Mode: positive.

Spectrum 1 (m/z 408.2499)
276.0868 (8); 249.1634 (13) C19H21+; 246.1395 (12); 174.1171 (11); 130.0833 (26); 120.0810 (100) C8H10N+; 97.0587 (13); 86.0910 (11); 77.0382 (13) C6H5+; 72.0808 (55) C4H10N+
What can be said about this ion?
Tentative composition C21H34N3O5+. (p = 0.53). Observed at 925 s.
Chance of each structure for C21H33N3O5 [M+H]+: CCC(C)C(NC(=O)C(NC(=O)C(O)C(N)Cc1ccccc1)C(C)C)C(=O)O (26%); not listed (74%)

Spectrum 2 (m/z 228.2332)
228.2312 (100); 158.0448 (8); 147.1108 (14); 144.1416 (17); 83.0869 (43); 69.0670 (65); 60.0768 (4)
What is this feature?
Tentative composition C14H30NO+. A better scan would help confirm this. Observed at 925 s.

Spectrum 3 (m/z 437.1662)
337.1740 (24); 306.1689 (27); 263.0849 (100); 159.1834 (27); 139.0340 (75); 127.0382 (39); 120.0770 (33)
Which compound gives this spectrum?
By mass alone: 159.1834 C9H23N2+. Candidate ion formulas, none certain: C19H25N4O8+ (100% of fragment height). Observed at 949 s.

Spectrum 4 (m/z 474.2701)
286.1592 (11); 261.1441 (11); 260.1477 (100) C12H22NO5+; 245.1138 (8) C15H17O3+; 220.1150 (23) C9H18NO5+; 186.0709 (10); 159.0908 (11); 159.0656 (11) C7H11O4+; 158.0731 (35); 146.1146 (31); 141.1282 (11) C9H17O+; 123.1157 (17) C9H15+; 89.0597 (10) C4H9O2+; 81.0655 (18); 67.0510 (27)
Which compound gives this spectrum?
C23H40NO9+; most likely C23H39NO9 as [M+H]+. No structure assigned. A better scan would help confirm this. (p = 0.87). Observed at 958 s.
Chance of each structure for C23H39NO9 [M+H]+: COC(=O)CCC(=O)OCCOCCN1C(C)(C)CC(OC(=O)CCC(=O)OC)CC1(C)C (in silico) (18%); not listed (82%)

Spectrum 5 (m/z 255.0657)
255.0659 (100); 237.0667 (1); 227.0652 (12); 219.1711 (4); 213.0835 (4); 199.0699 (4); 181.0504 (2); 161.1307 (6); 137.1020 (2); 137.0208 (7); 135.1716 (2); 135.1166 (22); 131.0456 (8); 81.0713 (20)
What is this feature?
Tentative composition C15H11O4+. Observed at 960 s.

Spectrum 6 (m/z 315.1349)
297.1195 (17) C17H17N2O3+; 272.1062 (15); 271.1167 (8); 269.1257 (17) C16H17N2O2+; 255.1988 (9); 255.1125 (47) C15H15N2O2+; 253.1025 (14); 252.0926 (7); 240.1297 (15); 240.0801 (5); 228.1108 (8); 228.0068 (4); 227.8490 (6); 227.1155 (100) C14H15N2O+; 225.1387 (27) C15H17N2+; 223.0833 (11); 208.1210 (12); 208.0538 (16); 207.0722 (10); 199.0798 (18); 197.0777 (8); 188.0674 (11); 185.0875 (25); 172.0730 (6); 131.0631 (11); 122.0638 (15)
Identity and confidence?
C17H19N2O4+; most likely C17H18N2O4 as [M+H]+. No structure assigned. (p = 0.81). Observed at 965 s.

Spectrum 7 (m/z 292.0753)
292.0736 (14) C13H14N3O3S+ (precursor); 260.0454 (100) C12H10N3O2S+; 259.0892 (30); 247.1900 (7); 246.0373 (18); 242.0396 (16) C12H8N3OS+; 215.0516 (7); 213.0984 (33); 186.0748 (7); 184.0884 (24); 183.0733 (18); 156.0589 (15) C6H10N3S+; 120.0766 (52); 105.0396 (14); 101.0571 (53); 85.0623 (12)
What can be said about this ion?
Tentatively Pyrisulfoxin A, COc1cc(-c2ccccn2)nc(C=NO)c1[S+](C)[O-] (C13H13N3O3S, [M+H]+). A better scan would help confirm this. (p = 0.59). Observed at 972 s.
Chance of each structure for C13H13N3O3S [M+H]+: Pyrisulfoxin A, COc1cc(-c2ccccn2)nc(C=NO)c1[S+](C)[O-] (59%); COSc1c(OC)cc(-c2ccccn2)nc1C=NO (4%); not listed (37%)

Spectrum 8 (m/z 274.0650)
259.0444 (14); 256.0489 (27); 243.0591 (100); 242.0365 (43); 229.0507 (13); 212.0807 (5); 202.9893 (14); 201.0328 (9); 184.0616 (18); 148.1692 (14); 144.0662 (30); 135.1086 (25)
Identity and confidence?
Precursor loses CH4O to 242.0365. Candidate ion formulas, none certain: C13H12N3O2S+ (62% of fragment height). Top candidate: [M+H]+ of C13H11N3O2S. Under C13H12N3O2S+: fragments: 242.0365 C12H8N3OS+, 212.0807 C12H10N3O+. Observed at 974 s.

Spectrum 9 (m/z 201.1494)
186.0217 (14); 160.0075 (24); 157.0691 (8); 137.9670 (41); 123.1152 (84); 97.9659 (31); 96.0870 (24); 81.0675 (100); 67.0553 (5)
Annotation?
C11H21O3+; most likely C11H20O3 as [M+H]+. No structure assigned. Some main peaks are unassigned, so the spectrum may be mixed. Observed at 981 s.

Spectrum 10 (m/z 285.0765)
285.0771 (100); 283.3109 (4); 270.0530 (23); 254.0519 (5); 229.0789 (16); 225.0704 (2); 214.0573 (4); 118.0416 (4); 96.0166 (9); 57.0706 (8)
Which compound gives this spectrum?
C16H13O5+; most likely C16H12O5 as [M+H]+. No structure assigned. Observed at 984 s.

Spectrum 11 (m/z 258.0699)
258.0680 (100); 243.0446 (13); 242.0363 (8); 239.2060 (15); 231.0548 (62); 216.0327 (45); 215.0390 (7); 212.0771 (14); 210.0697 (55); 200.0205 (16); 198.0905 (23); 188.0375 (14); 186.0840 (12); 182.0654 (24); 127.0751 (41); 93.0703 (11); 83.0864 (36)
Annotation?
Tentative composition C13H12N3OS+. This ion alone may not settle the call. Observed at 984 s.

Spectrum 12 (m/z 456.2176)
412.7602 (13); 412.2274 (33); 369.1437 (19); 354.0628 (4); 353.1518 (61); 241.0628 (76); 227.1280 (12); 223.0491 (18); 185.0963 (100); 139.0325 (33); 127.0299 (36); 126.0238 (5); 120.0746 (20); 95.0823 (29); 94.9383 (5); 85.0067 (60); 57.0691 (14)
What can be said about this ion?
Precursor loses CO2 to 412.2274. By mass alone: 57.0691 C4H9+. Observed at 1000 s.

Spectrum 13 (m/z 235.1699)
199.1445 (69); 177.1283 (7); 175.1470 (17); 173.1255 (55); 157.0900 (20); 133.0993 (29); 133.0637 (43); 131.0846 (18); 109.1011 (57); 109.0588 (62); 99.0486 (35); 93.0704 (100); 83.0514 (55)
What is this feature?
Tentative composition C15H23O2+. Some main peaks are unassigned, so the spectrum may be mixed. Observed at 1005 s.

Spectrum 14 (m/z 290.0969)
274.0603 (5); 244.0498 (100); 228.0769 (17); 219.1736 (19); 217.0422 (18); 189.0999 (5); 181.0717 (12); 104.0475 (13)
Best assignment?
Candidate ion formulas, none certain: C16H17ClNO2+ (63% of fragment height). Observed at 1006 s.

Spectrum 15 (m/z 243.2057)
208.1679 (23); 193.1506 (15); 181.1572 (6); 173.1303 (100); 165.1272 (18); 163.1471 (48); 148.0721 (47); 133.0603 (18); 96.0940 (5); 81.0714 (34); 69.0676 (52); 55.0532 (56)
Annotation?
Precursor loses H2O + NH3 to 208.1679. By mass alone: 81.0714 C6H9+, 55.0532 C4H7+. Observed at 1008 s.

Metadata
Organism or sample type: Nocardia sp.
MS platform: 6530A Q-TOF LC/MS
Latitude and longitude as deposited: 26.59 N, 102.03 W
Strain: CC227C
Dataset: Mexican Actinobacterial Isolates
